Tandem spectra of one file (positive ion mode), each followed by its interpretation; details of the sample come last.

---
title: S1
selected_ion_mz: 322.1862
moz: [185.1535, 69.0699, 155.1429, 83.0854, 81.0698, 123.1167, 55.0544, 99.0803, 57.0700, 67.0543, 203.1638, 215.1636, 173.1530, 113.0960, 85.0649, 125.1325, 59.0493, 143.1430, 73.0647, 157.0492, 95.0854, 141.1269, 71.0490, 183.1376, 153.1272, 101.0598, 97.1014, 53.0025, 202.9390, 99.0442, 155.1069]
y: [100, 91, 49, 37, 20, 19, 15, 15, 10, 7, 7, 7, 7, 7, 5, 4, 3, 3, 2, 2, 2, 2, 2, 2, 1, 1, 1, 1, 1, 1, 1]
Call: Ranked ion formulas (unconfirmed): C14H28NO7+ 0.86. Top candidate: [M+NH4]+ of C14H24O7. Under C14H28NO7+: peaks explained: 215.1636 C12H23O3+, 203.1638 C11H23O3+, 185.1535 C11H21O2+, 173.1530 C10H21O2+, 155.1429 C10H19O+, 125.1325 C9H17+, 123.1167 C9H15+, 113.0960 C7H13O+, 99.0803 C6H11O+, 85.0649 C5H9O+, 83.0854 C6H11+, 81.0698 C6H9+, 69.0699 C5H9+, 67.0543 C5H7+, 57.0700 C4H9+, 55.0544 C4H7+. Retention 377 s.

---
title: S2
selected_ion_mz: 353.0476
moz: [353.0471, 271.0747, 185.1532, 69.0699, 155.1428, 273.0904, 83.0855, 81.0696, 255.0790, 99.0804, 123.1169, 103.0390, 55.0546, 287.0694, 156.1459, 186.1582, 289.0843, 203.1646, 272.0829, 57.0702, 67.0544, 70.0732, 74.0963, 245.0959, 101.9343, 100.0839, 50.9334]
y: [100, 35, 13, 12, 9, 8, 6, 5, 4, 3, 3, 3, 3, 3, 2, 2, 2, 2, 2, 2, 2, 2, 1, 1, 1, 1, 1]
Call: Losses from the precursor: SO3 to 273.0904. Fragments with one fitting formula: 123.1169 C9H15+, 103.0390 C4H7O3+, 99.0804 C6H11O+, 83.0855 C6H11+, 81.0696 C6H9+, 69.0699 C5H9+, 55.0546 C4H7+. Retention 378 s.

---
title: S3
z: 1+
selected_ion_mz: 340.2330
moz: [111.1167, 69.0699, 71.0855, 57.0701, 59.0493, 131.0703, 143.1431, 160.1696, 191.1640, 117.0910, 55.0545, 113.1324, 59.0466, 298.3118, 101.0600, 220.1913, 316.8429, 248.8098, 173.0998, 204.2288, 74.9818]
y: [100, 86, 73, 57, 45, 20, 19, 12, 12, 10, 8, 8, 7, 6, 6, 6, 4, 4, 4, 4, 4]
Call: Best ion formula, uncertain: C15H34NO7+. Estimated probability 0.64. Retention 379 s.
Peak formulas, by exact mass: 220.1913 = C11H26NO3+; 191.1640 = C10H23O3+; 160.1696 = C9H22NO+; 143.1431 = C9H19O+; 131.0703 = C6H11O3+; 117.0910 = C6H13O2+; 113.1324 = C8H17+; 111.1167 = C8H15+; 101.0600 = C5H9O2+; 71.0855 = C5H11+; 69.0699 = C5H9+; 59.0493 = C3H7O+; 57.0701 = C4H9+; 55.0545 = C4H7+

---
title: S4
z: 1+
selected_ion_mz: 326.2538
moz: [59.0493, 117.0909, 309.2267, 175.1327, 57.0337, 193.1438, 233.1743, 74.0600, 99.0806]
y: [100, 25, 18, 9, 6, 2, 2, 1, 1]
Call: [M+NH4]+ of C15H32O6, probably PPG (5), CC(O)COC(C)COC(C)COC(C)COC(C)CO. Estimated probability 0.71. Retention 380 s.
Peak formulas, by exact mass: 309.2267 = C15H33O6+ (NH3 lost); 175.1327 = C9H19O3+; 117.0909 = C6H13O2+; 59.0493 = C3H7O+; 57.0337 = C3H5O+
Structure candidates for C15H32O6 [M+NH4]+, most likely first: PPG (5), CC(O)COC(C)COC(C)COC(C)COC(C)CO (0.71); OCCCOCCCOCCCOCCCOCCCO (0.09); CC(O)COCC(C)OC(C)COCC(C)OC(C)CO (0.03); not listed (0.17)

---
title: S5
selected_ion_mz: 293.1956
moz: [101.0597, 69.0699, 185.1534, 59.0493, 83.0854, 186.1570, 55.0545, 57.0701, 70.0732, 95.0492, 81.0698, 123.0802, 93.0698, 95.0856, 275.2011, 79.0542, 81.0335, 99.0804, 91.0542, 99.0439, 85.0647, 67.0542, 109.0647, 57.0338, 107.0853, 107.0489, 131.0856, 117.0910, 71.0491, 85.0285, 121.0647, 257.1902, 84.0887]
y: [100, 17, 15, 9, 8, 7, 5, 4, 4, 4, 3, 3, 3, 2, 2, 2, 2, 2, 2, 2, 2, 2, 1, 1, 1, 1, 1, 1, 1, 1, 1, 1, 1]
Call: C14H29O6+; most likely C14H28O6 as [M+H]+. No structure assigned. Estimated probability 0.87. Retention 383 s.
Peak formulas, by exact mass: 185.1534 = C11H21O2+; 101.0597 = C5H9O2+; 83.0854 = C6H11+; 69.0699 = C5H9+; 59.0493 = C3H7O+; 55.0545 = C4H7+

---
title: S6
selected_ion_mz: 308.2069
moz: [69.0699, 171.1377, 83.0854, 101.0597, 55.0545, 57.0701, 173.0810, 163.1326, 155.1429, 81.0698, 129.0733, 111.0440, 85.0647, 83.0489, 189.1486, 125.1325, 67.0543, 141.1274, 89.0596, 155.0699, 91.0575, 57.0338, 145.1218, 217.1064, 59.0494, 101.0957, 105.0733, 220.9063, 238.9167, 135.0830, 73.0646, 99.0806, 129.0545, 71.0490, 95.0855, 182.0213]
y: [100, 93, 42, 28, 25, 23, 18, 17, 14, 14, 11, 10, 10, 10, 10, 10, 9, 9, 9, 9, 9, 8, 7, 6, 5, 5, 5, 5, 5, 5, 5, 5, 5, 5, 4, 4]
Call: Best ion formula, uncertain: C14H30NO6+. Estimated probability 0.51. Retention 385 s.
Peak formulas, by exact mass: 189.1486 = C10H21O3+; 171.1377 = C10H19O2+; 163.1326 = C8H19O3+; 155.1429 = C10H19O+; 155.0699 = C8H11O3+; 145.1218 = C8H17O2+; 141.1274 = C9H17O+; 129.0545 = C6H9O3+; 125.1325 = C9H17+; 111.0440 = C6H7O2+; 101.0957 = C6H13O+; 101.0597 = C5H9O2+; 99.0806 = C6H11O+; 95.0855 = C7H11+; 89.0596 = C4H9O2+; 85.0647 = C5H9O+; 83.0854 = C6H11+; 83.0489 = C5H7O+; 81.0698 = C6H9+; 73.0646 = C4H9O+; 71.0490 = C4H7O+; 69.0699 = C5H9+; 67.0543 = C5H7+; 59.0494 = C3H7O+; 57.0701 = C4H9+; 57.0338 = C3H5O+; 55.0545 = C4H7+

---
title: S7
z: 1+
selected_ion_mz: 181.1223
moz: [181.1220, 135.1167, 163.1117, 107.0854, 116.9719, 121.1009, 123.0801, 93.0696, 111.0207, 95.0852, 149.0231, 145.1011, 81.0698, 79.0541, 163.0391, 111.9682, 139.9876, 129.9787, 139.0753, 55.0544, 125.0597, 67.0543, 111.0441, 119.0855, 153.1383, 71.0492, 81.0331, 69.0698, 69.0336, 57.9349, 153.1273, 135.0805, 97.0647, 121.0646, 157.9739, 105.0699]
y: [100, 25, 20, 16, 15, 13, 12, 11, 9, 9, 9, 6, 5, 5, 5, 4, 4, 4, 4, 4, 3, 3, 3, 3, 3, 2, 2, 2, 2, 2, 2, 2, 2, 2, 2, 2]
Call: C11H17O2+; most likely C11H16O2 as [M+H]+. No structure assigned. Estimated probability 0.79. Retention 386 s.
Peak formulas, by exact mass: 181.1220 = C11H17O2+ precursor; 163.1117 = C11H15O+ (H2O lost); 153.1273 = C10H17O+ (CO lost); 145.1011 = C11H13+ (2 H2O lost); 139.0753 = C8H11O2+ (C3H6 lost); 135.1167 = C10H15+ (CH2O2 lost); 135.0805 = C9H11O+ (C2H6O lost); 125.0597 = C7H9O2+ (C4H8 lost); 123.0801 = C8H11O+ (C3H6O lost); 121.1009 = C9H13+ (C2H4O2 lost); 121.0646 = C8H9O+ (C3H8O lost); 119.0855 = C9H11+ (C2H6O2 lost); 111.0441 = C6H7O2+ (C5H10 lost); 107.0854 = C8H11+ (C3H6O2 lost); 105.0699 = C8H9+ (C3H8O2 lost); 97.0647 = C6H9O+ (C5H8O lost); 95.0852 = C7H11+ (C4H6O2 lost); 93.0696 = C7H9+ (C4H8O2 lost); 81.0698 = C6H9+; 81.0331 = C5H5O+; 79.0541 = C6H7+; 71.0492 = C4H7O+; 69.0698 = C5H9+; 69.0336 = C4H5O+; 67.0543 = C5H7+; 55.0544 = C4H7+

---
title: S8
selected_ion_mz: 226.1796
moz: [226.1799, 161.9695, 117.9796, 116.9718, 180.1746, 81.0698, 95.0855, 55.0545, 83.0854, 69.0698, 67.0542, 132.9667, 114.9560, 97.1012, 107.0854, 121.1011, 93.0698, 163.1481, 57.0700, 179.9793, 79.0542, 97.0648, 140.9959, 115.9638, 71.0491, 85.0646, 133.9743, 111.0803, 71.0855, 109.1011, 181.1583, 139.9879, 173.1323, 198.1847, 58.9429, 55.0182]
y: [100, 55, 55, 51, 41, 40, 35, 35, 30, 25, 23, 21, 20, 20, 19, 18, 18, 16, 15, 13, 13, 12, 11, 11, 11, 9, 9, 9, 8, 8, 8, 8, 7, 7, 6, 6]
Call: Best ion formula, uncertain: C13H24NO2+. Estimated probability 0.81. Retention 396 s.
Peak formulas, by exact mass: 226.1799 = C13H24NO2+ precursor; 198.1847 = C12H24NO+ (CO lost); 181.1583 = C12H21O+ (CH3NO lost); 180.1746 = C12H22N+ (CH2O2 lost); 173.1323 = C13H17+ (2 H2O + NH3 lost); 163.1481 = C12H19+ (CH5NO2 lost); 121.1011 = C9H13+; 111.0803 = C7H11O+; 109.1011 = C8H13+; 107.0854 = C8H11+; 97.1012 = C7H13+; 97.0648 = C6H9O+; 95.0855 = C7H11+; 93.0698 = C7H9+; 85.0646 = C5H9O+; 83.0854 = C6H11+; 81.0698 = C6H9+; 79.0542 = C6H7+; 71.0855 = C5H11+; 71.0491 = C4H7O+; 69.0698 = C5H9+; 67.0542 = C5H7+; 57.0700 = C4H9+; 55.0545 = C4H7+; 55.0182 = C3H3O+

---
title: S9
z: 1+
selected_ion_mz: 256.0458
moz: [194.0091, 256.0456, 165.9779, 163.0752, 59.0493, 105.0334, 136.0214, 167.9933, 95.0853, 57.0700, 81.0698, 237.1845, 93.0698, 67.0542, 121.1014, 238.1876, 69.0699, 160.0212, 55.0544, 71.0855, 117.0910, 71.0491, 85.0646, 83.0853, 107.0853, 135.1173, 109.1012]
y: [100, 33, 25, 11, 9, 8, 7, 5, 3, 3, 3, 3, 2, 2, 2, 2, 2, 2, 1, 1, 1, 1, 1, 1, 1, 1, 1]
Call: [M+H]+ of C11H13NO2S2, probably 2-[2-(1,3-benzothiazol-2-ylsulfanyl)ethoxy]ethanol, OCCOCCSc1nc2ccccc2s1. Likely class: Benzothiazoles. Estimated probability 0.77. Retention 398 s.
Peak formulas, by exact mass: 256.0456 = C11H14NO2S2+ precursor; 194.0091 = C9H8NS2+ (C2H6O2 lost); 167.9933 = C7H6NS2+ (C4H8O2 lost); 165.9779 = C7H4NS2+ (C4H10O2 lost); 163.0752 = C10H11O2+ (CH3NS2 lost); 136.0214 = C7H6NS+; 105.0334 = C7H5O+; 59.0493 = C3H7O+
Structure candidates for C11H13NO2S2 [M+H]+, most likely first: 2-[2-(1,3-benzothiazol-2-ylsulfanyl)ethoxy]ethanol, OCCOCCSc1nc2ccccc2s1 (0.77); not listed (0.23)

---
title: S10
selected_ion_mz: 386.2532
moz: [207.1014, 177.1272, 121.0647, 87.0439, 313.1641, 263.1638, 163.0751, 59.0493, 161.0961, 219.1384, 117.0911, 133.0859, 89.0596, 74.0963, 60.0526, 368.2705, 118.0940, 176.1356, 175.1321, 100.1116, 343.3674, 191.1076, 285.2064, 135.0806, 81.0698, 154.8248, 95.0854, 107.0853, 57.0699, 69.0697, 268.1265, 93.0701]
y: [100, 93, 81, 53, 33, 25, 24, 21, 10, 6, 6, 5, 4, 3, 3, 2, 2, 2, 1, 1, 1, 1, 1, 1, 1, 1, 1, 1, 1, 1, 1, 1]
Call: [M+NH4]+ of C20H32O6, probably Cc1cc(CCC(=O)OCCOCCOCCO)cc(C(C)(C)C)c1O. Estimated probability 0.79. Retention 399 s.
Peak formulas, by exact mass: 313.1641 = C16H25O6+ (C4H11N lost); 207.1014 = C12H15O3+; 177.1272 = C12H17O+; 163.0751 = C10H11O2+; 161.0961 = C11H13O+; 133.0859 = C6H13O3+; 121.0647 = C8H9O+; 117.0911 = C6H13O2+; 89.0596 = C4H9O2+; 87.0439 = C4H7O2+; 59.0493 = C3H7O+
Structure candidates for C20H32O6 [M+NH4]+, most likely first: Cc1cc(CCC(=O)OCCOCCOCCO)cc(C(C)(C)C)c1O (0.79); not listed (0.21)

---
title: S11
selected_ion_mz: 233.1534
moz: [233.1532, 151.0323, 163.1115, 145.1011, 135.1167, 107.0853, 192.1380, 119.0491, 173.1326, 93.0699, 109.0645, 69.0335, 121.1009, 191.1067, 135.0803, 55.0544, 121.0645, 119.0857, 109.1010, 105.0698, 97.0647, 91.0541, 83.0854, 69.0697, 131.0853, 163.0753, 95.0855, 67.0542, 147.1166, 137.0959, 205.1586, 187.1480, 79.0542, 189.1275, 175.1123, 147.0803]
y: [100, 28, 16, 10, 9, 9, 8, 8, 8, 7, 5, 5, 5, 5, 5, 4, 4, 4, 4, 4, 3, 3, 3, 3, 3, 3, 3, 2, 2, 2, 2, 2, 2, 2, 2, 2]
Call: The ion is C15H21O2+. Estimated probability 0.99. Retention 405 s.
Peak formulas, by exact mass: 233.1532 = C15H21O2+ precursor; 205.1586 = C14H21O+ (CO lost); 191.1067 = C12H15O2+ (C3H6 lost); 189.1275 = C13H17O+ (C2H4O lost); 187.1480 = C14H19+ (CH2O2 lost); 175.1123 = C12H15O+ (C3H6O lost); 173.1326 = C13H17+ (C2H4O2 lost); 163.1115 = C11H15O+ (C4H6O lost); 163.0753 = C10H11O2+ (C5H10 lost); 147.1166 = C11H15+ (C4H6O2 lost); 147.0803 = C10H11O+ (C5H10O lost); 145.1011 = C11H13+ (C4H8O2 lost); 137.0959 = C9H13O+ (C6H8O lost); 135.1167 = C10H15+ (C5H6O2 lost); 135.0803 = C9H11O+ (C6H10O lost); 131.0853 = C10H11+; 121.1009 = C9H13+; 121.0645 = C8H9O+; 119.0857 = C9H11+; 119.0491 = C8H7O+; 109.1010 = C8H13+; 109.0645 = C7H9O+; 107.0853 = C8H11+; 105.0698 = C8H9+; 97.0647 = C6H9O+; 95.0855 = C7H11+; 93.0699 = C7H9+; 91.0541 = C7H7+; 83.0854 = C6H11+; 79.0542 = C6H7+; 69.0697 = C5H9+; 69.0335 = C4H5O+; 67.0542 = C5H7+; 55.0544 = C4H7+

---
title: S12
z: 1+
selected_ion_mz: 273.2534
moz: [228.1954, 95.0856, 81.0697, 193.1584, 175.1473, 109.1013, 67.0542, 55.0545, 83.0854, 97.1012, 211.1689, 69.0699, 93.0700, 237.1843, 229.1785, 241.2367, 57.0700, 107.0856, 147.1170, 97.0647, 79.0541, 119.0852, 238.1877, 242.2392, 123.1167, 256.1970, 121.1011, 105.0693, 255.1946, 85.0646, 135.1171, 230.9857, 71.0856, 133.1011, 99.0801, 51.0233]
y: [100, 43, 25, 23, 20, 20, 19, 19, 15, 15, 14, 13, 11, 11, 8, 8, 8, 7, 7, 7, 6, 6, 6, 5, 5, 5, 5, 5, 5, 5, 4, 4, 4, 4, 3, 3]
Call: Ranked ion formulas (unconfirmed): C15H33N2O2+ 0.22. Losses from the precursor: C2H7N to 228.1954. Fragments with one fitting formula: 123.1167 C9H15+, 97.1012 C7H13+, 95.0856 C7H11+, 83.0854 C6H11+, 81.0697 C6H9+, 69.0699 C5H9+, 67.0542 C5H7+, 57.0700 C4H9+, 55.0545 C4H7+. Retention 408 s.

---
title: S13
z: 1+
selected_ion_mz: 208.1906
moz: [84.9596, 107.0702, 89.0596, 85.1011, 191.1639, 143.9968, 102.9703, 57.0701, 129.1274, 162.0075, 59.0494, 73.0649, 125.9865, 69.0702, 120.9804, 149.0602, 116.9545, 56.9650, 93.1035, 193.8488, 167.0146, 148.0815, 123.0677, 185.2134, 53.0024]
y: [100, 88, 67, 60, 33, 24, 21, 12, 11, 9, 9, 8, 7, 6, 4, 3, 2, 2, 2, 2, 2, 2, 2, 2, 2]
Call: The ion is C10H26NO3+. Likely class: Organooxygen compounds. Estimated probability 0.99. Retention 410 s.
Peak formulas, by exact mass: 191.1639 = C10H23O3+ (NH3 lost); 129.1274 = C8H17O+ (C2H9NO2 lost); 107.0702 = C4H11O3+; 89.0596 = C4H9O2+; 85.1011 = C6H13+; 73.0649 = C4H9O+; 69.0702 = C5H9+; 59.0494 = C3H7O+; 57.0701 = C4H9+

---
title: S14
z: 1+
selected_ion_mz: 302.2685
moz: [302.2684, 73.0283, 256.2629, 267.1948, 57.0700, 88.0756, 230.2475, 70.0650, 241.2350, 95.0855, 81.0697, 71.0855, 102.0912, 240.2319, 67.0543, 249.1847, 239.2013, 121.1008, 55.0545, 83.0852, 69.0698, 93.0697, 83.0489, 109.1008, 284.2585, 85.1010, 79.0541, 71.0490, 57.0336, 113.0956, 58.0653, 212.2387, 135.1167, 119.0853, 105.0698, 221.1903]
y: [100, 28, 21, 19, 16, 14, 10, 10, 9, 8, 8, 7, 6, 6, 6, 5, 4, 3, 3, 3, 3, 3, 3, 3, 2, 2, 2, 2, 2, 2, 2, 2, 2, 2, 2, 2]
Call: Best ion formula, uncertain: C17H36NO3+. Estimated probability 0.79. Retention 414 s.
Peak formulas, by exact mass: 302.2684 = C17H36NO3+ precursor; 284.2585 = C17H34NO2+ (H2O lost); 256.2629 = C16H34NO+ (CH2O2 lost); 240.2319 = C15H30NO+ (C2H6O2 lost); 239.2013 = C15H27O2+ (C2H9NO lost); 230.2475 = C14H32NO+ (C3H4O2 lost); 221.1903 = C15H25O+ (C2H11NO2 lost); 135.1167 = C10H15+; 121.1008 = C9H13+; 119.0853 = C9H11+; 113.0956 = C7H13O+; 109.1008 = C8H13+; 105.0698 = C8H9+; 102.0912 = C5H12NO+; 95.0855 = C7H11+; 93.0697 = C7H9+; 88.0756 = C4H10NO+; 85.1010 = C6H13+; 83.0852 = C6H11+; 83.0489 = C5H7O+; 81.0697 = C6H9+; 79.0541 = C6H7+; 73.0283 = C3H5O2+; 71.0855 = C5H11+; 71.0490 = C4H7O+; 70.0650 = C4H8N+; 69.0698 = C5H9+; 67.0543 = C5H7+; 58.0653 = C3H8N+; 57.0700 = C4H9+; 57.0336 = C3H5O+; 55.0545 = C4H7+

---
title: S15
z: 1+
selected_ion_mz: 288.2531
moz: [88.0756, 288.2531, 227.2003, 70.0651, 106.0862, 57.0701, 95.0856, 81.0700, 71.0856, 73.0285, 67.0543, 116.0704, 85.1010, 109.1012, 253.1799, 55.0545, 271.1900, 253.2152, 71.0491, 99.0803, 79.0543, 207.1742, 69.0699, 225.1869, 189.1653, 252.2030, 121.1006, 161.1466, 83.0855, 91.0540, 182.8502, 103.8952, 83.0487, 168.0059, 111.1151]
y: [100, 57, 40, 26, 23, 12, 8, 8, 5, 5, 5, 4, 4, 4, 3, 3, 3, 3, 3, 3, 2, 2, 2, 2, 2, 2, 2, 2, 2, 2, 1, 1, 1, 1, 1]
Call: C16H34NO3+; most likely C16H33NO3 as [M+H]+. No structure assigned. Estimated probability 0.94. Retention 418 s.
Peak formulas, by exact mass: 288.2531 = C16H34NO3+ precursor; 227.2003 = C14H27O2+ (C2H7NO lost); 116.0704 = C5H10NO2+; 106.0862 = C4H12NO2+; 95.0856 = C7H11+; 88.0756 = C4H10NO+; 81.0700 = C6H9+; 73.0285 = C3H5O2+; 71.0856 = C5H11+; 70.0651 = C4H8N+; 67.0543 = C5H7+; 57.0701 = C4H9+
Structure candidates for C16H33NO3 [M+H]+, most likely first: Lauryl diethanolamide, CCCCCCCCCCCC(=O)N(CCO)CCO (0.30); 2-(2-hydroxyethylamino)ethyl dodecanoate, CCCCCCCCCCCC(=O)OCCNCCO (0.06); not listed (0.64)

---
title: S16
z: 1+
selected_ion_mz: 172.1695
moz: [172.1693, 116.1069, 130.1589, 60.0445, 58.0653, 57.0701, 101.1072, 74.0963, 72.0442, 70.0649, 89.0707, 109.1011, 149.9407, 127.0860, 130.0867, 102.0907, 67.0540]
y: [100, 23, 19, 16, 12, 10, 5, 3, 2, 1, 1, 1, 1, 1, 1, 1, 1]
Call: [M+H]+ of C10H21NO; best candidate, uncertain: N,N-Dibutylacetamide, CCCCN(CCCC)C(C)=O. Estimated probability 0.61. Retention 419 s.
Peak formulas, by exact mass: 172.1693 = C10H22NO+ precursor; 130.1589 = C8H20N+ (C2H2O lost); 116.1069 = C6H14NO+ (C4H8 lost); 74.0963 = C4H12N+ (C6H10O lost); 72.0442 = C3H6NO+; 70.0649 = C4H8N+; 60.0445 = C2H6NO+; 58.0653 = C3H8N+; 57.0701 = C4H9+
Structure candidates for C10H21NO [M+H]+, most likely first: N,N-Dibutylacetamide, CCCCN(CCCC)C(C)=O (0.61); not listed (0.39)

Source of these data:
Mass spectrometer: Q Exactive
Run type: blank
Data set: BAAT knockout mouse metabolome
Tags: Mouse, bile acid, BAAT
Repository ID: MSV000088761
